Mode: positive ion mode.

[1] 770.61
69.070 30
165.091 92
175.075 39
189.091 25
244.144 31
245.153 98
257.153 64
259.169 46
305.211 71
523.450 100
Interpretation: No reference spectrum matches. No confident formula. Small ions: 69.070 C5H9+. Observed at 0.8 min.

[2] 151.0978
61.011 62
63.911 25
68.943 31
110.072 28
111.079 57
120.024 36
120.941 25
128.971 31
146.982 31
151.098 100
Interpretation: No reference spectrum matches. No confident formula. Small ions: 110.072 C5H8N3+. Commonly read as 110.072 (histidine immonium), though other structures fit. Observed at 0.8 min.

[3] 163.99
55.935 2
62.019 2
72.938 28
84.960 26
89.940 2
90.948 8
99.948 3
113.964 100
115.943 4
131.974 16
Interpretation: Likely inorganic or metal-containing ion. Observed at 0.8 min.

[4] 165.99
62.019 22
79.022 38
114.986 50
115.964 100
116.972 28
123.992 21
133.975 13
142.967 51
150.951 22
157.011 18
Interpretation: Likely inorganic or metal-containing ion. Observed at 0.8 min.

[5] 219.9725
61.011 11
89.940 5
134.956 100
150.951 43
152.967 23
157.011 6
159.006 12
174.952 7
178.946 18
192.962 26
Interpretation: Likely inorganic or metal-containing ion. Observed at 0.8 min.

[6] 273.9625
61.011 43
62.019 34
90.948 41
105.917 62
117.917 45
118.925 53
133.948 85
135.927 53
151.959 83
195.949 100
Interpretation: Likely inorganic or metal-containing ion. Observed at 0.9 min.

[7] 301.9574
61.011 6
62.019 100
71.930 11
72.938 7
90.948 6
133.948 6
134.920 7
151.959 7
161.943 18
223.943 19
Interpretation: Likely inorganic or metal-containing ion. Observed at 0.9 min.

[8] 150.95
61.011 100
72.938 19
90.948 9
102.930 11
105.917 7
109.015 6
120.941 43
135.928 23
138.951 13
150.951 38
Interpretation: Likely inorganic or metal-containing ion. Observed at 0.9 min.

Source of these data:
Organism or sample type: Euphorbiaceae
Instrument: Q-Exactive Plus
Study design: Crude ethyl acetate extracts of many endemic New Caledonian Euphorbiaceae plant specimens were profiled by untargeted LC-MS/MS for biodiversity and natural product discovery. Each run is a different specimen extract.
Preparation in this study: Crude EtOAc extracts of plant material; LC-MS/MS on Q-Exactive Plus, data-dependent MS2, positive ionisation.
Sample: setting: New Caledonia; method: Q-Exactive Plus, ddMS2, positive mode; extract: ethyl acetate; material: plant crude extract
Title: New Caledonian Euphorbiaceae part2
Repository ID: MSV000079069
